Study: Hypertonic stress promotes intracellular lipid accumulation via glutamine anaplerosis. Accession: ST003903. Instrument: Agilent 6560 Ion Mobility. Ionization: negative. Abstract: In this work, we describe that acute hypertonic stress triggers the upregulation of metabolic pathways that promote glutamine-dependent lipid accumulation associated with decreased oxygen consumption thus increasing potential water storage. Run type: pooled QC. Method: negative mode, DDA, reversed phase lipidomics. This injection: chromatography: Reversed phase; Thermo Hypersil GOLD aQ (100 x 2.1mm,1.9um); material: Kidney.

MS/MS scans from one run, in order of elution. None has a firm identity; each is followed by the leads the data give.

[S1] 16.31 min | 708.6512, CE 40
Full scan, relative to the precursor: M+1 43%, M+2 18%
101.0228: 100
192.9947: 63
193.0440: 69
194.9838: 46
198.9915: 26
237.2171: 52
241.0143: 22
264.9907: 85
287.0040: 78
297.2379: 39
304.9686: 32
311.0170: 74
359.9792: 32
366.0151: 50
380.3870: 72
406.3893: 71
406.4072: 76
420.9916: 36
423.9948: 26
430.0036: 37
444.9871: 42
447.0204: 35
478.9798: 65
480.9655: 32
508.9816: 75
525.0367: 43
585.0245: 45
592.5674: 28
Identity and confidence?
Best ion formula, uncertain: C44H86NO5-. Much of the strong signal is not assigned to this ion.

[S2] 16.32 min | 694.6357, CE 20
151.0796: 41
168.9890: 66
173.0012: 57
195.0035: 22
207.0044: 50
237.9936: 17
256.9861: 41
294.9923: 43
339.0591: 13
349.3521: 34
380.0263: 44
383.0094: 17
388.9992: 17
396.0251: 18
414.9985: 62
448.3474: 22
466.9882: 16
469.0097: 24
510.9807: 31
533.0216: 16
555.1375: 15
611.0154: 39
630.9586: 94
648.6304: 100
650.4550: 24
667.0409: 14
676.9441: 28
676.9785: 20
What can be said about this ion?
Best ion formula, uncertain: C43H84NO5-. Much of the strong signal is not assigned to this ion. The spectrum may be mixed.

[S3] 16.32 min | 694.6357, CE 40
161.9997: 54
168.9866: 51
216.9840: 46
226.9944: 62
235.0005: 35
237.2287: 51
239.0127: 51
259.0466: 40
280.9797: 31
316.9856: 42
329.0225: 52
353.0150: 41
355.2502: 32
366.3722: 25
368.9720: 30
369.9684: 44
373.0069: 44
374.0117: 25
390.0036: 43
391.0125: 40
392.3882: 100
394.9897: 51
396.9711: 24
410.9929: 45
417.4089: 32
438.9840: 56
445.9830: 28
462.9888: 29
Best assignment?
Best ion formula, uncertain: C43H84NO5-. Much of the strong signal is not assigned to this ion. The spectrum may be mixed.

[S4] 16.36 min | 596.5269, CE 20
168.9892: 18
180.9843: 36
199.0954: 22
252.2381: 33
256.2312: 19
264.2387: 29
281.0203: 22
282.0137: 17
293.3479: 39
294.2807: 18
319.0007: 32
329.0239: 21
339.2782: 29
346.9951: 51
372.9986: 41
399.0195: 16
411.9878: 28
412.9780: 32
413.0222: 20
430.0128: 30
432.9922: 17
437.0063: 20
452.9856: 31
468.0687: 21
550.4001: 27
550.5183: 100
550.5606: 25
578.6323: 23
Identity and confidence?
Best ion formula, uncertain: C36H70NO5-. Much of the strong signal is not assigned to this ion. The spectrum may be mixed.

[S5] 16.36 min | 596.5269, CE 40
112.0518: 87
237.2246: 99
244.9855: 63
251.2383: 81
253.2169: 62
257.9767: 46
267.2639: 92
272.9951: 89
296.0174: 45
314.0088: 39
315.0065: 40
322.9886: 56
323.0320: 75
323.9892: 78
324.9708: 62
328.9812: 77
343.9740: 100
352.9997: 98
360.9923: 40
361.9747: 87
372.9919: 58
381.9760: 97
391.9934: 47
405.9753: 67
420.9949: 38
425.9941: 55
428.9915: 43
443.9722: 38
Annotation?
Best ion formula, uncertain: C36H70NO5-. Much of the strong signal is not assigned to this ion. The spectrum may be mixed.

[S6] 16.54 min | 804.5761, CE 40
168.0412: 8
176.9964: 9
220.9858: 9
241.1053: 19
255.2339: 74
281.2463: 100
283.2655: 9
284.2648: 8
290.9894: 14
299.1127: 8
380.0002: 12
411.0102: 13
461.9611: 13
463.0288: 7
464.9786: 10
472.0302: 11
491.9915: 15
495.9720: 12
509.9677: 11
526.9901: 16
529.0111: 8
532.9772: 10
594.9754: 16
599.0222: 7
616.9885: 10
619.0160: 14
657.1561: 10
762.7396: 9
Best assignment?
Composition C43H83NO10P-; not identified further. The spectrum may be mixed.

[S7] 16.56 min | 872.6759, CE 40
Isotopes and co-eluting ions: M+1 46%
248.0017: 13
279.2332: 10
281.2497: 7
295.0180: 5
311.2862: 11
315.3782: 10
319.0098: 8
326.1805: 15
335.2935: 40 C22H39O2-
337.3095: 39 C22H41O2-
351.3188: 7
363.3271: 100 C24H43O2-
364.3243: 15
368.9992: 7
419.9844: 9
422.9754: 5
461.0467: 9
476.9940: 8
480.0059: 5
494.3598: 5 C25H53NO6P-
513.9955: 12
518.9974: 8
534.9819: 7
592.9997: 8
707.9996: 6
764.0756: 6
812.6622: 8
813.6405: 7
Best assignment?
Tentatively the lipid PC O-40:2 (C48H94NO7P, [M+HCOO]-). Confidence 0.58.

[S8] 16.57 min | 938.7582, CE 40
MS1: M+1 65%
152.9934: 3
164.9960: 5 C4H6O5P-
190.9934: 3
204.9901: 3
253.2119: 6
255.2332: 2
281.2477: 100 C18H33O2-
282.2502: 4
284.9916: 3
290.9805: 2
328.9953: 4
353.9934: 4
370.9723: 4
379.2425: 3
427.1842: 2
430.0066: 3
454.9736: 5
464.9916: 2
540.9844: 3
610.9968: 4
643.0070: 3
656.5049: 4
659.0169: 2
674.5059: 10
685.5577: 2
738.0199: 5
811.0518: 3
938.7562: 11 precursor
Which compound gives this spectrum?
Best ion formula, uncertain: C55H105NO8P-. Confidence 0.81.

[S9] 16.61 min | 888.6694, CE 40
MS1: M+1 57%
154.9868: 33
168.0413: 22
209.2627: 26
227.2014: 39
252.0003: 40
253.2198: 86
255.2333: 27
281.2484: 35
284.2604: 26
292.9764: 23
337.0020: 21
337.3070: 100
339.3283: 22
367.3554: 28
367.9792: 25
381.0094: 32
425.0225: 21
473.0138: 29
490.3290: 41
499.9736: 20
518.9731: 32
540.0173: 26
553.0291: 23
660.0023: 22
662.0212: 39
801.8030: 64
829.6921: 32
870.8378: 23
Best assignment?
Best ion formula, uncertain: C49H95NO10P-. Much of the strong signal is not assigned to this ion.

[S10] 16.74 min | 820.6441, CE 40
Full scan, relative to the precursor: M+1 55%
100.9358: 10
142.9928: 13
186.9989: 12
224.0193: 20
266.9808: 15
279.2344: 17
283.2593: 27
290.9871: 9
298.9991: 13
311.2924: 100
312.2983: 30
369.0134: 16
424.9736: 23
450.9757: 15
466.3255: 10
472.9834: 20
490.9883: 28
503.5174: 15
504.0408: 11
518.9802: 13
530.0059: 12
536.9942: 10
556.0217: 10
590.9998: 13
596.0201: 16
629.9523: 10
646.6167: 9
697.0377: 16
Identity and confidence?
Best ion formula, uncertain: C45H91NO9P-. A better scan would help confirm this.

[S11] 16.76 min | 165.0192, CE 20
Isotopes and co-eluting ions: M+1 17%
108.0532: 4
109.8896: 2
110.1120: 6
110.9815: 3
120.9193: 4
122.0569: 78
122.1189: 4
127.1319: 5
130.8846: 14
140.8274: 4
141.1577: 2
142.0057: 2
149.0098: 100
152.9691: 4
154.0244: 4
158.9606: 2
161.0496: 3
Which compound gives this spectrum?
Best ion formula, uncertain: C8H5O4-. Much of the strong signal is not assigned to this ion.

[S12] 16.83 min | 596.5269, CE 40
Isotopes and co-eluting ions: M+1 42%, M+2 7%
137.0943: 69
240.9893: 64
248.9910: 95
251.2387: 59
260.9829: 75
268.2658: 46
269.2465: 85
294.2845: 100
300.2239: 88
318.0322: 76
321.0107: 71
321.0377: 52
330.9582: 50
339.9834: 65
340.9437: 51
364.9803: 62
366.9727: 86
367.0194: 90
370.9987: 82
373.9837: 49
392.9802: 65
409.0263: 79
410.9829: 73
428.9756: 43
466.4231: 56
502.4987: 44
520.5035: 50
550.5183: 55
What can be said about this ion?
Best ion formula, uncertain: C36H70NO5-. Much of the strong signal is not assigned to this ion.

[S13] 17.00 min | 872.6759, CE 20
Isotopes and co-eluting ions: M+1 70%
128.9958: 6 CH6O5P-
155.0147: 12
173.9644: 6
267.0164: 12
267.2281: 9
309.2769: 13
320.9966: 12
337.3093: 19 C22H41O2-
363.3283: 13
365.3424: 14 C24H45O2-
366.9754: 15
466.3249: 7
501.0114: 7
545.0033: 6
545.0505: 6
581.0873: 6
609.9784: 8
628.9865: 8
687.0361: 8
709.0294: 8
767.5859: 11
812.6526: 100 C47H91NO7P- (C2H4O2 lost)
813.5968: 8 C46H86O9P- (C3H9N lost)
813.6512: 20
813.6796: 17
827.8188: 7
854.0966: 7
855.0898: 6
Identity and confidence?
Tentatively the lipid PE O-42:2 (C47H92NO7P, [M+CH3COO]-). Confidence 0.58.

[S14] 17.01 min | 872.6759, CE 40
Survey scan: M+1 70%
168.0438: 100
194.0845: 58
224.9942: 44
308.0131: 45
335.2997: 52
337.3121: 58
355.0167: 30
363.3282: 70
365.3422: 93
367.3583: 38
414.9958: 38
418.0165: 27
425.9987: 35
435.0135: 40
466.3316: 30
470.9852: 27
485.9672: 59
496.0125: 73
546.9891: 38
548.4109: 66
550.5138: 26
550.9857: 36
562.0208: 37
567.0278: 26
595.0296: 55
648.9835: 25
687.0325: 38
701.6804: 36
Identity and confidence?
Best ion formula, uncertain: C49H95NO9P-. A better scan would help confirm this.

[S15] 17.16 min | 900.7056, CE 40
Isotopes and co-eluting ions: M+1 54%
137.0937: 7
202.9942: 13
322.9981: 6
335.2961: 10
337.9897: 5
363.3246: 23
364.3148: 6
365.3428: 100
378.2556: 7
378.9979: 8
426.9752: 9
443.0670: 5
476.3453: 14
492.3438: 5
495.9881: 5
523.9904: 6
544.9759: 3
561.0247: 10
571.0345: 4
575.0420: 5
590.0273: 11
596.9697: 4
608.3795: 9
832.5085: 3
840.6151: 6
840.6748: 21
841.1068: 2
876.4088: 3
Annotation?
Best ion formula, uncertain: C51H99NO9P-. A better scan would help confirm this.

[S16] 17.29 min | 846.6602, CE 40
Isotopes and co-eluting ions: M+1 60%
125.0027: 4
241.9866: 7
281.2496: 6
282.2530: 4
285.2657: 6
309.2775: 5
337.3102: 100 C22H41O2-
337.7979: 4
338.3147: 12
339.3174: 8
367.3460: 5
368.3639: 5
376.0062: 11
380.9949: 6
403.9999: 5
440.9957: 5
459.0501: 11
466.3257: 4
467.3330: 8
485.9883: 4
492.3337: 6
498.9746: 6
503.9850: 8
510.9689: 5
536.9902: 6
543.0357: 5
662.9722: 5
688.6727: 8
Best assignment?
Likely the lipid PC O-38:1 (C46H92NO7P, [M+HCOO]-). Confidence 0.75.

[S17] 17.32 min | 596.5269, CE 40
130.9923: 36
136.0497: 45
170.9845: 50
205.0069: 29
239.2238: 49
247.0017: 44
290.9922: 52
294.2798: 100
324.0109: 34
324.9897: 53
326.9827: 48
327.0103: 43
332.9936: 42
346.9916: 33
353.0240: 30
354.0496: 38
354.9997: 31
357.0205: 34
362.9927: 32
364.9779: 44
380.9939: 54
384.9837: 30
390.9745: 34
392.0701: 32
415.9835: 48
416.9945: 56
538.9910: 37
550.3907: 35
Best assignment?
Best ion formula, uncertain: C36H70NO5-. A better scan would help confirm this. Much of the strong signal is not assigned to this ion. The spectrum may be mixed.

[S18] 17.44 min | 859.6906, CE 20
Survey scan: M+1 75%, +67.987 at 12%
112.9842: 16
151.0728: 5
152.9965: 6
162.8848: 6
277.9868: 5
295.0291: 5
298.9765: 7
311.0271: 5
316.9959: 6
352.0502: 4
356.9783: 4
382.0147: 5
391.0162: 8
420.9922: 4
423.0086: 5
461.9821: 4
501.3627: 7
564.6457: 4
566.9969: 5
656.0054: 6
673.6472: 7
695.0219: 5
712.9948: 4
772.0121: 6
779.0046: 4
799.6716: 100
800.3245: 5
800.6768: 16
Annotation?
Composition C48H96N2O8P-; not identified further.

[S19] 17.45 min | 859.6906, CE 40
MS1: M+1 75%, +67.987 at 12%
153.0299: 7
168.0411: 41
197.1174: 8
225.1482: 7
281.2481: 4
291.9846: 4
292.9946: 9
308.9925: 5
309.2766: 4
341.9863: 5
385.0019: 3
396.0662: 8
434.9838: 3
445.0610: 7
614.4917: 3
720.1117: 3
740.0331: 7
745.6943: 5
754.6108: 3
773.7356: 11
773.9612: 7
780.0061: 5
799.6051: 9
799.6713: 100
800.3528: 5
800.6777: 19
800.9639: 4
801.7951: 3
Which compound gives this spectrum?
Best ion formula, uncertain: C48H96N2O8P-.
